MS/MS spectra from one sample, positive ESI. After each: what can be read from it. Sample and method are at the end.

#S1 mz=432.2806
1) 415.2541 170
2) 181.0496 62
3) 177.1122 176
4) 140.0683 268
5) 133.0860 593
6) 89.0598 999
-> [M+NH4]+ of C18H38O10, probably Nonaethylene glycol, OCCOCCOCCOCCOCCOCCOCCOCCOCCO. Class: Organooxygen compounds. Estimated probability 0.86. Retention time: 71 s.
Peak assignments: m/z 89.0598 C4H9O2+ (piece *CCOCCO) | m/z 133.0860 C6H13O3+ (piece *CCOCCOCCO) | m/z 177.1122 C8H17O4+ (piece *CCOCCOCCOCCO) | m/z 181.0496 C9H9O4+ | m/z 415.2541 C18H39O10+
Candidates for C18H38O10 [M+NH4]+, with the chance of each: Nonaethylene glycol, OCCOCCOCCOCCOCCOCCOCCOCCOCCO (0.86) | something else (0.14)

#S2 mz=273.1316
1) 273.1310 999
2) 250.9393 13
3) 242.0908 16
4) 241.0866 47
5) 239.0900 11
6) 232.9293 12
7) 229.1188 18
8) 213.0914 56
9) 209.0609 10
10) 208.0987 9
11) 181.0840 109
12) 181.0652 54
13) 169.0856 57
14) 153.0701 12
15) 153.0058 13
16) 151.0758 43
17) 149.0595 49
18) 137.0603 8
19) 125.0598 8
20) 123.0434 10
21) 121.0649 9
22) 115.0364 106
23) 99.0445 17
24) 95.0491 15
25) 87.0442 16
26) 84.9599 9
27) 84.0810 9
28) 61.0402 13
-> Best ion formula, uncertain: C11H22NaO6+. A better scan would help confirm this. Estimated probability 0.89. Retention time: 61 s.
Peak assignments: m/z 87.0442 C4H7O2+ | m/z 95.0491 C6H7O+ | m/z 99.0445 C5H7O2+ | m/z 115.0364 C3H8NaO3+ | m/z 121.0649 C8H9O+ | m/z 123.0434 C7H7O2+ | m/z 125.0598 C7H9O2+ | m/z 137.0603 C8H9O2+ | m/z 149.0595 C9H9O2+ | m/z 151.0758 C9H11O2+ | m/z 169.0856 C9H13O3+ | m/z 181.0840 C8H14NaO3+ | m/z 273.1310 C11H22NaO6+ (precursor)

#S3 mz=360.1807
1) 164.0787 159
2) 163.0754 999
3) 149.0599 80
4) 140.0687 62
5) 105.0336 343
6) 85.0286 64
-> [M+NH4]+ of C20H22O5; best candidate, uncertain: Di(propylene glycol) dibenzoate, CC(COCC(C)OC(=O)c1ccccc1)OC(=O)c1ccccc1. Class: Benzene and substituted derivatives. Estimated probability 0.62. Retention time: 68 s.
Peak assignments: m/z 85.0286 C4H5O2+ | m/z 105.0336 C7H5O+ | m/z 149.0599 C9H9O2+ | m/z 163.0754 C10H11O2+
Candidates for C20H22O5 [M+NH4]+, with the chance of each: Di(propylene glycol) dibenzoate, CC(COCC(C)OC(=O)c1ccccc1)OC(=O)c1ccccc1 (0.62) | 2-(2-benzoyloxypropoxy)propyl benzoate, CC(COC(=O)c1ccccc1)OCC(C)OC(=O)c1ccccc1 (0.14) | 2-(1-benzoyloxypropan-2-yloxy)propyl benzoate, CC(COC(=O)c1ccccc1)OC(C)COC(=O)c1ccccc1 (0.06) | 3-(3-benzoyloxypropoxy)propyl benzoate, O=C(OCCCOCCCOC(=O)c1ccccc1)c1ccccc1 (0.04) | something else (0.14)

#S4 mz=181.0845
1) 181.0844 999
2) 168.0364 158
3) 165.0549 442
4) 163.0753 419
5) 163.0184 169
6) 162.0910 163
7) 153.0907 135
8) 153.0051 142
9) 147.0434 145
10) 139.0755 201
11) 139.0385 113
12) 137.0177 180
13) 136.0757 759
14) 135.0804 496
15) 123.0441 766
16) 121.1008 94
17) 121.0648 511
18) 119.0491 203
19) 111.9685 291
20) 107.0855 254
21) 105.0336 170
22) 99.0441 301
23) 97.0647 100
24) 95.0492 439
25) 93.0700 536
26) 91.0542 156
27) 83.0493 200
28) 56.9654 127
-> Precursor loses H2O to 163.0753, CO to 153.0907, C3H6 to 139.0385, CH2O2 to 135.0804. Fragments with one fitting formula: 121.1008 C9H13+, 107.0855 C8H11+, 93.0700 C7H9+, 91.0542 C7H7+. Commonly read as 91.0542 (benzyl or tropylium), though other structures fit. Retention time: 80 s.

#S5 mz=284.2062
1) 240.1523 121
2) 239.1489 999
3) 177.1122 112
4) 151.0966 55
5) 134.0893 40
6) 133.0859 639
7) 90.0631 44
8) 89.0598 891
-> [M+NH4]+ of C12H26O6; best candidate, uncertain: 3,6,9,12,15-Pentaoxaheptadecan-1-ol, CCOCCOCCOCCOCCOCCO. Estimated probability 0.55. Retention time: 66 s.
Peak assignments: m/z 89.0598 C4H9O2+ | m/z 133.0859 C6H13O3+ | m/z 151.0966 C6H15O4+ | m/z 239.1489 C10H23O6+
Candidates for C12H26O6 [M+NH4]+, with the chance of each: 3,6,9,12,15-Pentaoxaheptadecan-1-ol, CCOCCOCCOCCOCCOCCO (0.55) | something else (0.45)

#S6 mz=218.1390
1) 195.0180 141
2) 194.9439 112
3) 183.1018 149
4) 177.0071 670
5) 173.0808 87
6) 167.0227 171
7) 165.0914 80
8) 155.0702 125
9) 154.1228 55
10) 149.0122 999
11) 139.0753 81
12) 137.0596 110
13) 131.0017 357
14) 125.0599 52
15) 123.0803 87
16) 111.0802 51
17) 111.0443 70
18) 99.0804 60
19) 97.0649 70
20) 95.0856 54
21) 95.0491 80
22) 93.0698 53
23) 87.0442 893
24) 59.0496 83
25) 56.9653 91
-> C10H20NO4+; most likely C10H16O4 as [M+NH4]+. No structure assigned. Retention time: 78 s.

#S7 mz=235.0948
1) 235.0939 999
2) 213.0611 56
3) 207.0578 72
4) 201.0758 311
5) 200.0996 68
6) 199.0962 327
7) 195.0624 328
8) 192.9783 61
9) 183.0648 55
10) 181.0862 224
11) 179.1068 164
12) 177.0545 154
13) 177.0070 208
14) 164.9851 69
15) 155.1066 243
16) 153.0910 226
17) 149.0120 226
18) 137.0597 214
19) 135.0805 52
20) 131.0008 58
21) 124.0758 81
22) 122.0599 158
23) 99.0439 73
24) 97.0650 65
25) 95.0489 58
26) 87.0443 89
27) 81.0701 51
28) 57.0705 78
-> Best ion formula, uncertain: C11H16NaO4+. Estimated probability 0.63. Retention time: 80 s.
Peak assignments: m/z 57.0705 C4H9+ | m/z 81.0701 C6H9+ | m/z 87.0443 C4H7O2+ | m/z 95.0489 C6H7O+ | m/z 97.0650 C6H9O+ | m/z 99.0439 C5H7O2+ | m/z 135.0805 C9H11O+ | m/z 137.0597 C8H9O2+ | m/z 153.0910 C9H13O2+ | m/z 155.1066 C9H15O2+ | m/z 181.0862 C10H13O3+ | m/z 183.0648 C9H11O4+ | m/z 195.0624 C8H12NaO4+ | m/z 199.0962 C10H15O4+ | m/z 235.0939 C11H16NaO4+ (precursor)

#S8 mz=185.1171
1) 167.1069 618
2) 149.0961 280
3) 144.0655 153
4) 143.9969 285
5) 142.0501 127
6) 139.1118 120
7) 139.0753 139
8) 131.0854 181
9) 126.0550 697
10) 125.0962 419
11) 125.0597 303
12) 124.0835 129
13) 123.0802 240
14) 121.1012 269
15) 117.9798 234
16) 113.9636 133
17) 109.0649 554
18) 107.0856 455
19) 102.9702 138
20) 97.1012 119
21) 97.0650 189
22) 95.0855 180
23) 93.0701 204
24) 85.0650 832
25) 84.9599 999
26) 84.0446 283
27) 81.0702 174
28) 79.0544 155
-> C10H17O3+; most likely C10H16O3 as [M+H]+. No structure assigned. Estimated probability 0.82. Retention time: 80 s.
Peak assignments: m/z 79.0544 C6H7+ | m/z 81.0702 C6H9+ | m/z 85.0650 C5H9O+ | m/z 93.0701 C7H9+ | m/z 95.0855 C7H11+ | m/z 97.0650 C6H9O+ | m/z 97.1012 C7H13+ | m/z 107.0856 C8H11+ | m/z 109.0649 C7H9O+ | m/z 121.1012 C9H13+ | m/z 123.0802 C8H11O+ | m/z 125.0597 C7H9O2+ | m/z 125.0962 C8H13O+ | m/z 131.0854 C10H11+ | m/z 139.0753 C8H11O2+ | m/z 139.1118 C9H15O+ | m/z 149.0961 C10H13O+ | m/z 167.1069 C10H15O2+

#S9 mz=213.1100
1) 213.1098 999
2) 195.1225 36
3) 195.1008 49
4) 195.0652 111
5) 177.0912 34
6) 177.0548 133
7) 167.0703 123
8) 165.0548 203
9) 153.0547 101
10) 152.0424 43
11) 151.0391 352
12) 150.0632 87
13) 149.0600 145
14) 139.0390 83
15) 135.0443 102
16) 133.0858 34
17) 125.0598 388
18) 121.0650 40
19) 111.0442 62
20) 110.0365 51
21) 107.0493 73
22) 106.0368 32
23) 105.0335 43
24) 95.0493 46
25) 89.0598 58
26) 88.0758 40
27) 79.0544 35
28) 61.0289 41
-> Best ion formula, uncertain: C9H18NaO4+. This spectrum alone may not be enough to confirm it. Retention time: 62 s.

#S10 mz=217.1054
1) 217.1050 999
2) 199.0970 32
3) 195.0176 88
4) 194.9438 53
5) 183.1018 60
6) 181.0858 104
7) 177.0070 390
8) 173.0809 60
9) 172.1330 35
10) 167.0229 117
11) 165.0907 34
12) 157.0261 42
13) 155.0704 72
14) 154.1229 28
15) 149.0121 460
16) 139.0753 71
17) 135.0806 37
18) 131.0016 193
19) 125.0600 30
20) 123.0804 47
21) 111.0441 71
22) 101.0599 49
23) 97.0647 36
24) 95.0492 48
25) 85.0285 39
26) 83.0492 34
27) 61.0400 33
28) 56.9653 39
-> Fragments with one fitting formula: 85.0285 C4H5O2+. Retention time: 76 s.

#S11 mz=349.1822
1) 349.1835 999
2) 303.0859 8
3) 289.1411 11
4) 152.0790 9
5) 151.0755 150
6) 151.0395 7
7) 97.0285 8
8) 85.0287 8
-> [M+Na]+ of C14H30O8; a weak lead is heptaethylene glycol, OCCOCCOCCOCCOCCOCCOCCO or something close to it. Another ion of the same compound would help confirm this. Estimated probability 0.53. Retention time: 68 s.
Peak assignments: m/z 85.0287 C4H5O2+ | m/z 97.0285 C5H5O2+ | m/z 151.0395 C8H7O3+ | m/z 151.0755 C9H11O2+ | m/z 349.1835 C14H30NaO8+ (precursor)

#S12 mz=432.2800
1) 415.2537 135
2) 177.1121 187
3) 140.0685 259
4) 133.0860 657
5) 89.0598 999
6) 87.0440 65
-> [M+NH4]+ of C18H38O10, probably Nonaethylene glycol, OCCOCCOCCOCCOCCOCCOCCOCCOCCO. Estimated probability 0.87. Retention time: 61 s.
Peak assignments: m/z 87.0440 C4H7O2+ | m/z 89.0598 C4H9O2+ (piece *CCOCCO) | m/z 133.0860 C6H13O3+ (piece *CCOCCOCCO) | m/z 177.1121 C8H17O4+ (piece *CCOCCOCCOCCO) | m/z 415.2537 C18H39O10+
Candidates for C18H38O10 [M+NH4]+, with the chance of each: Nonaethylene glycol, OCCOCCOCCOCCOCCOCCOCCOCCOCCO (0.87) | something else (0.13)

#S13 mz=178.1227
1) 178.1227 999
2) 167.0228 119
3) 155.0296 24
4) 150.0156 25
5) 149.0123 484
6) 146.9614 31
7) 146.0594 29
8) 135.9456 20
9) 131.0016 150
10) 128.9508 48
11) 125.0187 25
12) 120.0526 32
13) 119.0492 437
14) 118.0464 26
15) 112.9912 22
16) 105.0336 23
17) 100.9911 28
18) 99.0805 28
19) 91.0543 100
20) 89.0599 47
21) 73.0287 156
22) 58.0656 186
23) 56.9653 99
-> The ion is C11H16NO+. Retention time: 61 s.

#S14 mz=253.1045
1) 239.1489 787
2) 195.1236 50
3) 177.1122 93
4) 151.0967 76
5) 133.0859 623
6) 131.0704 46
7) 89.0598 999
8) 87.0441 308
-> C11H18NaO5+; most likely C11H18O5 as [M+Na]+. No structure assigned. A better scan would help confirm this. Estimated probability 0.88. Retention time: 74 s.
Peak assignments: m/z 87.0441 C4H7O2+ | m/z 89.0598 C4H9O2+ | m/z 131.0704 C6H11O3+ | m/z 133.0859 C6H13O3+ | m/z 151.0967 C6H15O4+ | m/z 177.1122 C8H17O4+

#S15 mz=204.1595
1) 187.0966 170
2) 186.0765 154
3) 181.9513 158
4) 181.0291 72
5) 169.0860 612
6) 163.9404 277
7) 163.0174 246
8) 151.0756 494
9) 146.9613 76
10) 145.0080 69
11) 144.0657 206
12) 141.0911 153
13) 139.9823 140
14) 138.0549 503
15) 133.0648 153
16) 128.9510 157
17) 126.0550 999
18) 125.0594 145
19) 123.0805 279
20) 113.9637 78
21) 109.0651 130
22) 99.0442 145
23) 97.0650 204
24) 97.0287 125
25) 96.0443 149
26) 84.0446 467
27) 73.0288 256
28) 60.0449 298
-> The ion is C10H22NO3+. A better scan would help confirm this. Some main peaks are unassigned, so the spectrum may be mixed. Retention time: 76 s.

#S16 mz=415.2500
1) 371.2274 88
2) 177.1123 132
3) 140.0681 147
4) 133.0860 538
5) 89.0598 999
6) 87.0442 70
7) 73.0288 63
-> Fragments with one fitting formula: 89.0598 C4H9O2+, 87.0442 C4H7O2+, 73.0288 C3H5O2+. Commonly read as 89.0598 (polyethylene glycol unit), though other structures fit. Ranked ion formulas (unconfirmed): C22H39O5S+ 0.17. Retention time: 59 s.

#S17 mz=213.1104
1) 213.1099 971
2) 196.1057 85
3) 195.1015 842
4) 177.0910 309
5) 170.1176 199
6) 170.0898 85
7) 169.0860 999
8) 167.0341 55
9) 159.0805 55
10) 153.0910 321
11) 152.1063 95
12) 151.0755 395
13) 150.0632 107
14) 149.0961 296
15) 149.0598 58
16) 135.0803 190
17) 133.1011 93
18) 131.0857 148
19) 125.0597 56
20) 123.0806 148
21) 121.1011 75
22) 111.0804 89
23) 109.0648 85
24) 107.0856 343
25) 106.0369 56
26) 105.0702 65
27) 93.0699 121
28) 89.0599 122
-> Fragments with one fitting formula: 133.1011 C10H13+, 121.1011 C9H13+, 107.0856 C8H11+, 93.0699 C7H9+, 89.0599 C4H9O2+. Retention time: 80 s.

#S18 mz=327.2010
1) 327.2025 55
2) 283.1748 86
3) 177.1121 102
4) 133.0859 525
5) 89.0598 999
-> [M+H]+ of C14H30O8; best candidate, uncertain: heptaethylene glycol, OCCOCCOCCOCCOCCOCCOCCO. Estimated probability 0.59. Retention time: 76 s.
Peak assignments: m/z 89.0598 C4H9O2+ | m/z 133.0859 C6H13O3+ | m/z 177.1121 C8H17O4+ | m/z 283.1748 C12H27O7+ | m/z 327.2025 C14H31O8+ (precursor)
Candidates for C14H30O8 [M+H]+, with the chance of each: heptaethylene glycol, OCCOCCOCCOCCOCCOCCOCCO (0.59) | something else (0.41)

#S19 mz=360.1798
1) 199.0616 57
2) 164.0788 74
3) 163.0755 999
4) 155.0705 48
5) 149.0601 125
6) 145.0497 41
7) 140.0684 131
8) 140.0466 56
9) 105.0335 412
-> [M+NH4]+ of C20H22O5; best candidate, uncertain: Di(propylene glycol) dibenzoate, CC(COCC(C)OC(=O)c1ccccc1)OC(=O)c1ccccc1. Estimated probability 0.60. Retention time: 57 s.
Peak assignments: m/z 105.0335 C7H5O+ | m/z 145.0497 C6H9O4+ | m/z 149.0601 C9H9O2+ | m/z 155.0705 C8H11O3+ | m/z 163.0755 C10H11O2+ | m/z 199.0616 C9H11O5+
Candidates for C20H22O5 [M+NH4]+, with the chance of each: Di(propylene glycol) dibenzoate, CC(COCC(C)OC(=O)c1ccccc1)OC(=O)c1ccccc1 (0.60) | 2-(2-benzoyloxypropoxy)propyl benzoate, CC(COC(=O)c1ccccc1)OCC(C)OC(=O)c1ccccc1 (0.14) | 2-(1-benzoyloxypropan-2-yloxy)propyl benzoate, CC(COC(=O)c1ccccc1)OC(C)COC(=O)c1ccccc1 (0.06) | 3-(3-benzoyloxypropoxy)propyl benzoate, O=C(OCCCOCCCOC(=O)c1ccccc1)c1ccccc1 (0.04) | something else (0.16)

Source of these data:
Source: Homo sapiens
Acquired on: Q Exactive
Study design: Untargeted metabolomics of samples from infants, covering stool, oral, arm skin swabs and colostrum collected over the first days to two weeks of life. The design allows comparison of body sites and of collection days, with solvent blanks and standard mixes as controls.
Material: feces
Extract: ethanol-water (9:1)
Method: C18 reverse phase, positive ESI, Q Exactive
Time: day 6
